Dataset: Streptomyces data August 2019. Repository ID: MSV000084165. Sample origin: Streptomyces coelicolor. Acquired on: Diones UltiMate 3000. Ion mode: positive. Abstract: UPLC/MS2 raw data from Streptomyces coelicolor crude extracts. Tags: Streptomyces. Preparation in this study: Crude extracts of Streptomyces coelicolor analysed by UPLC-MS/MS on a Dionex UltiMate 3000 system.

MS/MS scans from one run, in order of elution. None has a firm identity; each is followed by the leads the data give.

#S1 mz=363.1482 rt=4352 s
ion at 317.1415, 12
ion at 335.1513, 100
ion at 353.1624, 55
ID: Precursor loses CO to 335.1513, CH2O2 to 317.1415. No formula scored well. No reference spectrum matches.

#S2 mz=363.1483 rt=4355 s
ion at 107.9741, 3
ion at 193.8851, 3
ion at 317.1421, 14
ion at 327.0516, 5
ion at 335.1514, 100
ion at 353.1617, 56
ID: Precursor loses CO to 335.1514, CH2O2 to 317.1421. No formula scored well. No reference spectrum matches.

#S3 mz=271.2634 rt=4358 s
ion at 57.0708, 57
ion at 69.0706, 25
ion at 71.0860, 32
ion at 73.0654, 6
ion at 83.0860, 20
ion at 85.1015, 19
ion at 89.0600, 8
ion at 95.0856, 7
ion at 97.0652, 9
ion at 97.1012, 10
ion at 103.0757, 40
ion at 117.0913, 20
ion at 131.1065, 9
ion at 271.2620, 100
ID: Likely formula C17H34O2 ([M+H]+, ion C17H35O2+). Class: Fatty Acyls. Estimated probability 0.96.
Peak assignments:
  271.2620 C17H35O2+ (precursor)
  131.1065 C7H15O2+
  117.0913 C6H13O2+
  103.0757 C5H11O2+
  97.1012 C7H13+
  97.0652 C6H9O+
  95.0856 C7H11+
  85.1015 C6H13+
  83.0860 C6H11+
  73.0654 C4H9O+
  71.0860 C5H11+
  69.0706 C5H9+
Structure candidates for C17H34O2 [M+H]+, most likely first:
  Methyl hexadecanoate, CCCCCCCCCCCCCCCC(=O)OC: 0.37
  not listed: 0.63

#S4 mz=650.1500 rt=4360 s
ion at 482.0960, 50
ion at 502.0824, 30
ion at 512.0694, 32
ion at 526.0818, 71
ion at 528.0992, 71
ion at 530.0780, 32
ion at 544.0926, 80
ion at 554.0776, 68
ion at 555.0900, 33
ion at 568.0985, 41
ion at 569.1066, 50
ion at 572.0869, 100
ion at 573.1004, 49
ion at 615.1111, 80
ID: Best ion formula, uncertain: C32H28NO14+. Another ion of the same compound would help confirm this.

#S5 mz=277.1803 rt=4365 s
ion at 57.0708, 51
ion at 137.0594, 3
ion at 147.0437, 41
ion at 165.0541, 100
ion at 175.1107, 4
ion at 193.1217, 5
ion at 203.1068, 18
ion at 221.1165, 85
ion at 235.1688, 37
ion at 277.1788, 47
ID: Tentatively 3,5-Di-tert-butyl-4-hydroxycinnamic acid, (E)-, CC(C)(C)c1cc(C=CC(=O)O)cc(C(C)(C)C)c1O (C17H24O3, [M+H]+). Class: Cinnamic acids and derivatives. Estimated probability 0.70.
Peak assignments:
  277.1788 C17H25O3+ (precursor)
  235.1688 C15H23O2+
  221.1165 C13H17O3+
  203.1068 C13H15O2+
  193.1217 C12H17O2+
  165.0541 C9H9O3+
  147.0437 C9H7O2+
  57.0708 C4H9+
Structure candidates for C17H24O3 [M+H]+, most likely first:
  3,5-Di-tert-butyl-4-hydroxycinnamic acid, (E)-, CC(C)(C)c1cc(C=CC(=O)O)cc(C(C)(C)C)c1O: 0.70
  6,8-ditert-butyl-2-hydroxy-2,3-dihydrochromen-4-one, CC(C)(C)c1cc2c(c(C(C)(C)C)c1)OC(O)CC2=O: 0.04
  not listed: 0.26

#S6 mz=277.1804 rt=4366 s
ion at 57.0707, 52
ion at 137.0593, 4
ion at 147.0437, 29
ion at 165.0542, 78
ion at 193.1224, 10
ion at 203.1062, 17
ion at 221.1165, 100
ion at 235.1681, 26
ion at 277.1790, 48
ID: Tentatively 3,5-Di-tert-butyl-4-hydroxycinnamic acid, (E)-, CC(C)(C)c1cc(C=CC(=O)O)cc(C(C)(C)C)c1O (C17H24O3, [M+H]+). Class: Cinnamic acids and derivatives. Estimated probability 0.70.
Peak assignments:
  277.1790 C17H25O3+ (precursor)
  235.1681 C15H23O2+
  221.1165 C13H17O3+
  203.1062 C13H15O2+
  193.1224 C12H17O2+
  165.0542 C9H9O3+
  147.0437 C9H7O2+
  137.0593 C8H9O2+
  57.0707 C4H9+
Structure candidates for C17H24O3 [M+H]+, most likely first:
  3,5-Di-tert-butyl-4-hydroxycinnamic acid, (E)-, CC(C)(C)c1cc(C=CC(=O)O)cc(C(C)(C)C)c1O: 0.70
  6,8-ditert-butyl-2-hydroxy-2,3-dihydrochromen-4-one, CC(C)(C)c1cc2c(c(C(C)(C)C)c1)OC(O)CC2=O: 0.04
  not listed: 0.26

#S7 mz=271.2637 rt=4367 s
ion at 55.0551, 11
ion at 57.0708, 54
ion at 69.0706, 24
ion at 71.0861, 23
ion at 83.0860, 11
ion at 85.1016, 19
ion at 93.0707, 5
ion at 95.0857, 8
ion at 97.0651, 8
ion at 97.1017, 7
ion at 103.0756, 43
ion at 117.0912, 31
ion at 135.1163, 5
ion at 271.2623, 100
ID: Likely formula C17H34O2 ([M+H]+, ion C17H35O2+). Estimated probability 0.96.
Peak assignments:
  271.2623 C17H35O2+ (precursor)
  135.1163 C10H15+
  117.0912 C6H13O2+
  103.0756 C5H11O2+
  97.1017 C7H13+
  97.0651 C6H9O+
  95.0857 C7H11+
  93.0707 C7H9+
  85.1016 C6H13+
  83.0860 C6H11+
  71.0861 C5H11+
  69.0706 C5H9+
  55.0551 C4H7+
Structure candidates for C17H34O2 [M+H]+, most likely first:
  Methyl hexadecanoate, CCCCCCCCCCCCCCCC(=O)OC: 0.37
  not listed: 0.63

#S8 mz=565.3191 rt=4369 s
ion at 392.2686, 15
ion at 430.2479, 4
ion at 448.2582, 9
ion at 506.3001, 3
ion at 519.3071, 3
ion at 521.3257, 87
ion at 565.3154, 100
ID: Ranked ion formulas (unconfirmed): C34H45O7+ (83% of fragment height). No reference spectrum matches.

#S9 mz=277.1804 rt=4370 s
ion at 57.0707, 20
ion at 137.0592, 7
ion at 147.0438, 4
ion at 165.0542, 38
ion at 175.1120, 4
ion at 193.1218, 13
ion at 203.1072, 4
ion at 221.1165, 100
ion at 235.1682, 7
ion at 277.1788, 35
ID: Composition C17H25O3+; not identified further. This scan alone may not settle the call. Estimated probability 0.98.
Peak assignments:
  277.1788 C17H25O3+ (precursor)
  235.1682 C15H23O2+
  221.1165 C13H17O3+
  193.1218 C12H17O2+
  165.0542 C9H9O3+
  137.0592 C8H9O2+
  57.0707 C4H9+

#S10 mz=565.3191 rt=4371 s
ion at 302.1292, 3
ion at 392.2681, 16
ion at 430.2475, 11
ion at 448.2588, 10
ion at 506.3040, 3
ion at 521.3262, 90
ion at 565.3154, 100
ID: Precursor loses CO2 to 521.3262. Ranked ion formulas (unconfirmed): C35H41N4O3+ (82% of fragment height). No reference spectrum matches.

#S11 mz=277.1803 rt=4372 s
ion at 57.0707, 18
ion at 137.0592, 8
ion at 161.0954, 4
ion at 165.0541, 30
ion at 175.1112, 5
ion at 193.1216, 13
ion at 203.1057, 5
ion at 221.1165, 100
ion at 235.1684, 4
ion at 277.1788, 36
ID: Likely formula C17H24O3 ([M+H]+, ion C17H25O3+). Estimated probability 0.80.
Peak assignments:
  277.1788 C17H25O3+ (precursor)
  235.1684 C15H23O2+
  221.1165 C13H17O3+
  203.1057 C13H15O2+
  193.1216 C12H17O2+
  175.1112 C12H15O+
  165.0541 C9H9O3+
  137.0592 C8H9O2+
  57.0707 C4H9+

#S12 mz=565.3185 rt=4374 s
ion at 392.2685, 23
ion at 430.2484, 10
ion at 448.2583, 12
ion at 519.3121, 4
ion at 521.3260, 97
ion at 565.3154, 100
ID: Precursor loses CO2 to 521.3260. Ranked ion formulas (unconfirmed): C35H41N4O3+ (100% of fragment height). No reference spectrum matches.

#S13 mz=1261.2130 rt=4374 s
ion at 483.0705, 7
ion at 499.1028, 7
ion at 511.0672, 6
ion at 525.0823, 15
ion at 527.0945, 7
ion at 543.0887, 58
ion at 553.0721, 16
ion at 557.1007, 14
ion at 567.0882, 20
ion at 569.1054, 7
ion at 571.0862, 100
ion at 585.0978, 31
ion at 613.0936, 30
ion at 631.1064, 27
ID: Best ion formula, uncertain: C64H45O28+. Much of the strong signal is not assigned to this ion.

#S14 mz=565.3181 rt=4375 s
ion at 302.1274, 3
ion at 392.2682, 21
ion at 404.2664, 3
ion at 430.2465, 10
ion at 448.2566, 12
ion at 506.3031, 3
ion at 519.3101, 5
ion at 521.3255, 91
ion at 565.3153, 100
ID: Precursor loses CO2 to 521.3255. Ranked ion formulas (unconfirmed): C35H41N4O3+ (84% of fragment height). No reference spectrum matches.

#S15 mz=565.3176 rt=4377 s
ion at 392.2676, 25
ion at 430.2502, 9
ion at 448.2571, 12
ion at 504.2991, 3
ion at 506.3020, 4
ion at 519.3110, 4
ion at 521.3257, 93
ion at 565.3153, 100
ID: Precursor loses CO2 to 521.3257. Ranked ion formulas (unconfirmed): C35H41N4O3+ (90% of fragment height). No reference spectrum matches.

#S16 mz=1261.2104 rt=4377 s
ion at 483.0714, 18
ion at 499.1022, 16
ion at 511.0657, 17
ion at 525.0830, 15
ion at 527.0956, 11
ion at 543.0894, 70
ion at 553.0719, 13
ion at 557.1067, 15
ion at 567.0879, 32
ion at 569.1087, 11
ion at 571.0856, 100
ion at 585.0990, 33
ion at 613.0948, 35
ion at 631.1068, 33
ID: Best ion formula, uncertain: C64H45O28+. Much of the strong signal is not assigned to this ion.

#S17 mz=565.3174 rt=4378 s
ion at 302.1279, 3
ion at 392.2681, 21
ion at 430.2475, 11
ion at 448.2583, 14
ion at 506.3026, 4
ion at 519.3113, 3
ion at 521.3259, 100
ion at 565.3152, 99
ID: Precursor loses CO2 to 521.3259. Ranked ion formulas (unconfirmed): C35H41N4O3+ (97% of fragment height). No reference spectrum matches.

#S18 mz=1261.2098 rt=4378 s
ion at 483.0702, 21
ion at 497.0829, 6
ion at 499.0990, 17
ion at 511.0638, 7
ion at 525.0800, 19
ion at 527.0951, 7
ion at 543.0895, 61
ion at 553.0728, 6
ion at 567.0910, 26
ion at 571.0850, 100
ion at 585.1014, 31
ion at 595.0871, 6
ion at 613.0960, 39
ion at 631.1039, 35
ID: Best ion formula, uncertain: C64H45O28+. Much of the strong signal is not assigned to this ion.

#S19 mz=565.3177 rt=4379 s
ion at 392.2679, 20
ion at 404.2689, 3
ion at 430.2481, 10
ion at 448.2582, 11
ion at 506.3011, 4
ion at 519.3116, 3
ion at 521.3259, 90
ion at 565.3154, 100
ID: Precursor loses CO2 to 521.3259. Ranked ion formulas (unconfirmed): C35H41N4O3+ (97% of fragment height). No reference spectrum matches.

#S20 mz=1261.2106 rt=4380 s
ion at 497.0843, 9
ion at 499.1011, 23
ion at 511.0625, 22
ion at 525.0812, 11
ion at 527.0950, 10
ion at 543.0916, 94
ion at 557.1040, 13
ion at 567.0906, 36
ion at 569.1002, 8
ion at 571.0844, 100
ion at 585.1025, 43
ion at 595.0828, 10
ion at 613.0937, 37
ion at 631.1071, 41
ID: Best ion formula, uncertain: C64H45O28+. Much of the strong signal is not assigned to this ion.

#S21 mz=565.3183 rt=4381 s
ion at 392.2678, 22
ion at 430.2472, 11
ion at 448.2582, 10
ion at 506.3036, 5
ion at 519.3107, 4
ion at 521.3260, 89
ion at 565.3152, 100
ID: Precursor loses CO2 to 521.3260. Ranked ion formulas (unconfirmed): C35H41N4O3+ (97% of fragment height). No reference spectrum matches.

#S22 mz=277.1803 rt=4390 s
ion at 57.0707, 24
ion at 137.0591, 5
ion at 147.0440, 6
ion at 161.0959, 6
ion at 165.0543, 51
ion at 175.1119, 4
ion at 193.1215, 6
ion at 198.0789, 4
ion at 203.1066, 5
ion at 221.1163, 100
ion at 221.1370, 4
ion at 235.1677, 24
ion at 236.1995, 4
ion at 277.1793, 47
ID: Tentatively 3,5-Di-tert-butyl-4-hydroxycinnamic acid, (E)-, CC(C)(C)c1cc(C=CC(=O)O)cc(C(C)(C)C)c1O (C17H24O3, [M+H]+). Class: Cinnamic acids and derivatives. Estimated probability 0.66.
Peak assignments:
  277.1793 C17H25O3+ (precursor)
  235.1677 C15H23O2+
  221.1163 C13H17O3+
  203.1066 C13H15O2+
  193.1215 C12H17O2+
  175.1119 C12H15O+
  165.0543 C9H9O3+
  161.0959 C11H13O+
  147.0440 C9H7O2+
  137.0591 C8H9O2+
  57.0707 C4H9+
Structure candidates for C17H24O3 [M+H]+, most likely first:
  3,5-Di-tert-butyl-4-hydroxycinnamic acid, (E)-, CC(C)(C)c1cc(C=CC(=O)O)cc(C(C)(C)C)c1O: 0.66
  6,8-ditert-butyl-2-hydroxy-2,3-dihydrochromen-4-one, CC(C)(C)c1cc2c(c(C(C)(C)C)c1)OC(O)CC2=O: 0.04
  not listed: 0.30

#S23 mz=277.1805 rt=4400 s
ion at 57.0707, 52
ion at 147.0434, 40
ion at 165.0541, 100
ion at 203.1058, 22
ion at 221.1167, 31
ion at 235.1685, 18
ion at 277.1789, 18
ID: Likely 3,5-Di-tert-butyl-4-hydroxycinnamic acid, (E)-, CC(C)(C)c1cc(C=CC(=O)O)cc(C(C)(C)C)c1O (C17H24O3, [M+H]+). Class: Cinnamic acids and derivatives. Estimated probability 0.71.
Peak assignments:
  277.1789 C17H25O3+ (precursor)
  235.1685 C15H23O2+
  221.1167 C13H17O3+ (piece *c1cc(C=CC(=O)O)cc(C(C)(C)C)c1O)
  203.1058 C13H15O2+
  165.0541 C9H9O3+
  147.0434 C9H7O2+ coumaroyl acylium
  57.0707 C4H9+ (piece *C(C)(C)C)
Structure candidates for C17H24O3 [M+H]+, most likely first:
  3,5-Di-tert-butyl-4-hydroxycinnamic acid, (E)-, CC(C)(C)c1cc(C=CC(=O)O)cc(C(C)(C)C)c1O: 0.71
  6,8-ditert-butyl-2-hydroxy-2,3-dihydrochromen-4-one, CC(C)(C)c1cc2c(c(C(C)(C)C)c1)OC(O)CC2=O: 0.04
  not listed: 0.25

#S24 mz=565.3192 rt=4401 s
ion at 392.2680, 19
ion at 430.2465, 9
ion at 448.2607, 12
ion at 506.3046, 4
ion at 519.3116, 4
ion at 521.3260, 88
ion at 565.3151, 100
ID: Precursor loses CO2 to 521.3260. Ranked ion formulas (unconfirmed): C35H41N4O3+ (91% of fragment height). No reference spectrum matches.

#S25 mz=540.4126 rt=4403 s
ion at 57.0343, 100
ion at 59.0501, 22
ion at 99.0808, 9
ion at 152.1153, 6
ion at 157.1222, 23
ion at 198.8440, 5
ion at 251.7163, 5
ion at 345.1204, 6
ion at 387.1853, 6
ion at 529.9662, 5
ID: Low-mass fragments fit 157.1222 C9H17O2+, 99.0808 C6H11O+, 57.0343 C3H5O+. Ranked ion formulas (unconfirmed): C27H58NO9+ (49% of fragment height). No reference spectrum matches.

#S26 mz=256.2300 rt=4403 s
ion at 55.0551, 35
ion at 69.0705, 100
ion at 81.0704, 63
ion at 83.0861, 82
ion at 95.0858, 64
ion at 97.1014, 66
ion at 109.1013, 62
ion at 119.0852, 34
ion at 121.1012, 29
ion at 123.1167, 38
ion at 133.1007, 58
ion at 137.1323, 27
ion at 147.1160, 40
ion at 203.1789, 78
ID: No formula scored well. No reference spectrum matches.

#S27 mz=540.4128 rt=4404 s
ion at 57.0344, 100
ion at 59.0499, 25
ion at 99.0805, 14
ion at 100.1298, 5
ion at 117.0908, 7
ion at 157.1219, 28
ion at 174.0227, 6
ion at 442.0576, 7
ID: Low-mass fragments fit 99.0805 C6H11O+, 59.0499 C3H7O+. No formula scored well. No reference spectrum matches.

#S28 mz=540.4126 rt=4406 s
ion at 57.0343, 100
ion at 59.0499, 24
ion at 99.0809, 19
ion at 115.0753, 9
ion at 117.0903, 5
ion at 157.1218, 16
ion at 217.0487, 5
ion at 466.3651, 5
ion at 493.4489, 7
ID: Likely formula C27H54O9 ([M+NH4]+, ion C27H58NO9+). Class: Organooxygen compounds. Estimated probability 0.87.
Peak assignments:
  157.1218 C9H17O2+
  117.0903 C6H13O2+
  115.0753 C6H11O2+
  99.0809 C6H11O+
  59.0499 C3H7O+
  57.0343 C3H5O+
Structure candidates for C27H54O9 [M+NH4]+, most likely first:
  C=CCOCC(C)OCC(C)OCC(C)OCC(C)OCC(C)OCC(C)OCC(C)OCC(C)O (in silico): 0.19
  C=CCOC(C)COC(C)COC(C)COC(C)COC(C)COC(C)COC(C)COC(C)CO (in silico): 0.03
  not listed: 0.78

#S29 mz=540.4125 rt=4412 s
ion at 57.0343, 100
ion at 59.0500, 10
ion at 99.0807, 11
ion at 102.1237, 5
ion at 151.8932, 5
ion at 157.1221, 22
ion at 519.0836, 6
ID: Likely formula C27H54O9 ([M+NH4]+, ion C27H58NO9+). Class: Organooxygen compounds. Estimated probability 0.82.
Peak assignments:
  157.1221 C9H17O2+
  99.0807 C6H11O+
  59.0500 C3H7O+
  57.0343 C3H5O+
Structure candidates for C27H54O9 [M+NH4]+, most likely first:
  C=CCOCC(C)OCC(C)OCC(C)OCC(C)OCC(C)OCC(C)OCC(C)OCC(C)O (in silico): 0.19
  C=CCOC(C)COC(C)COC(C)COC(C)COC(C)COC(C)COC(C)COC(C)CO (in silico): 0.03
  not listed: 0.78
